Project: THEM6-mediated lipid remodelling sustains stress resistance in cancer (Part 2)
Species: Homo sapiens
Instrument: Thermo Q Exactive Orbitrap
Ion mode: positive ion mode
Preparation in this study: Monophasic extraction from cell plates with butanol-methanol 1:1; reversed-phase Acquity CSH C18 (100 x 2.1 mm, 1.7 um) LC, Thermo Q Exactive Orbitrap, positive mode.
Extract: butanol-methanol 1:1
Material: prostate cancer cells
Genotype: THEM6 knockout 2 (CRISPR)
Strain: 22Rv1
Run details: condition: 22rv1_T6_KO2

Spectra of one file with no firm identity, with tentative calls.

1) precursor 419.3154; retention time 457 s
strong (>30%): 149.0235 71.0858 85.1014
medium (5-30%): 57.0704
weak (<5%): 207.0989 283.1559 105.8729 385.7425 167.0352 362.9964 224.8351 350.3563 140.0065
Tentative formulas, best first: C26H43O4+, score 0.79. Top candidate: [M+H]+ of C26H42O4. Under C26H43O4+: main product ions: 149.0235 C8H5O3+, 85.1014 C6H13+, 71.0858 C5H11+, 57.0704 C4H9+. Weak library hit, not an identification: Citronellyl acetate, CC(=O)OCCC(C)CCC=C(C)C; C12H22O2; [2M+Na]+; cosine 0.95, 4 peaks.

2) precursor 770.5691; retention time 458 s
strong (>30%): 184.0735 [C5H15NO4P+]
weak (<5%): 770.5685 [C43H81NO8P+ (precursor)]
Ion C43H81NO8P+, likely [M+H]+ of C43H80NO8P; structure open. A better scan would help confirm this. Confidence 0.83.

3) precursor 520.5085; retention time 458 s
strong (>30%): 502.4978 [C34H64NO+ loss of H2O] 520.5104 [C34H66NO2+ (precursor)]
medium (5-30%): 280.2641 [C18H34NO+] 102.1279 [C6H16N+] 252.8541 320.2516 420.3398 82.9258 57.0737 51.0045
Tentative composition C34H66NO2+. A better scan would help confirm this. Confidence 0.88.

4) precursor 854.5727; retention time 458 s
strong (>30%): 577.5174 [C37H69O4+]
medium (5-30%): 671.5048 [C41H70NO4P+•] 153.8835 492.3092 [C24H47NO7P+] 588.5139 [C34H71NO4P+] 95.0856 [C7H11+] 392.2066 [C21H30NO6+] 143.1128 126.0859
Tentative composition C43H85NO13P+. A better scan would help confirm this. Confidence 0.78.

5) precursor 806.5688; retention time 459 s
strong (>30%): 184.0735 [C5H15NO4P+]
Ion C46H81NO8P+, likely [M+H]+ of C46H80NO8P; structure open. Confidence 0.84.

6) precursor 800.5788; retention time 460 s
strong (>30%): 184.0735 [C5H15NO4P+]
weak (<5%): 248.3115 613.1765 218.7459 744.6990 483.2682 404.7418 410.8959 229.7475
Probably PC 36:3;O, C44H82NO9P, as [M+H]+. Confidence 0.72.

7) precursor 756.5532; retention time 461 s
strong (>30%): 184.0736 [C5H15NO4P+]
weak (<5%): 756.5471 [C42H79NO8P+ (precursor)]
Ion C42H79NO8P+, likely [M+H]+ of C42H78NO8P; structure open. Class: Glycerophospholipids. Confidence 0.88.

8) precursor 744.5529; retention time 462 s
strong (>30%): 184.0736 [C5H15NO4P+]
weak (<5%): 744.5548 [C41H79NO8P+ (precursor)] 86.0965
Ion C41H79NO8P+, likely [M+H]+ of C41H78NO8P; structure open. Class: Glycerophospholipids. Confidence 0.89.
